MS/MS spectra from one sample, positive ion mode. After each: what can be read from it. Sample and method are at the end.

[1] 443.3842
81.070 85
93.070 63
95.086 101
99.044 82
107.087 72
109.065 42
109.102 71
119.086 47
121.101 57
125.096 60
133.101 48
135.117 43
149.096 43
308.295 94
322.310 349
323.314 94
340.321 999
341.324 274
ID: Ion formula probably C25H51N2O4+. Eluted at 287 s.
Structure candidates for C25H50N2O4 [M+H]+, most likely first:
CCCCCCC(O)CCCCCCCCCCC(=O)NCCC[N+](C)(C)CC(=O)[O-] (in silico) 0.10
CCCCCCCCCCCCCCCC(O)CC(=O)NCCC[N+](C)(C)CC(=O)[O-] (in silico) 0.04
something else 0.86
Peak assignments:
340.321 = C21H42NO2+
322.310 = C21H40NO+
308.295 = C20H38NO+
149.096 = C10H13O+
135.117 = C10H15+
133.101 = C10H13+
125.096 = C8H13O+
121.101 = C9H13+
119.086 = C9H11+
109.102 = C8H13+
109.065 = C7H9O+
99.044 = C5H7O2+
95.086 = C7H11+
93.070 = C7H9+
81.070 = C6H9+

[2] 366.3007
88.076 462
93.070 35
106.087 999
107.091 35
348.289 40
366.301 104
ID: A weak lead: FA 18:3 amide of diethanolamine, C22H39NO3, [M+H]+. Eluted at 287 s.
Peak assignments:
366.301 = C22H40NO3+ precursor
106.087 = C4H12NO2+
88.076 = C4H10NO+

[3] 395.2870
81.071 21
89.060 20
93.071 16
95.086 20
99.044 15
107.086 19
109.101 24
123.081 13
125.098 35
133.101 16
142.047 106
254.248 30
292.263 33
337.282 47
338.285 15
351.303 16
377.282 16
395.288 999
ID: Ion C20H40N2NaO4+, likely [M+Na]+ of C20H40N2O4; structure open. This ion alone may not settle the call. Eluted at 288 s.
Peak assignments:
395.288 = C20H40N2NaO4+ precursor
337.282 = C18H38N2NaO2+ loss of C2H2O2
292.263 = C19H34NO+
254.248 = C16H32NO+
142.047 = C4H9NNaO3+
133.101 = C10H13+
123.081 = C8H11O+
109.101 = C8H13+
107.086 = C8H11+
99.044 = C5H7O2+
95.086 = C7H11+
81.071 = C6H9+

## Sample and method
Source: Homo sapiens
MS platform: Q Exactive
Preparation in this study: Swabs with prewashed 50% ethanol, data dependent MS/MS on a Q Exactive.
Material: skin or object surface swab
Extract: 50% ethanol swab
Study: MS Group 4 Person 4.1 through 4.4
Repository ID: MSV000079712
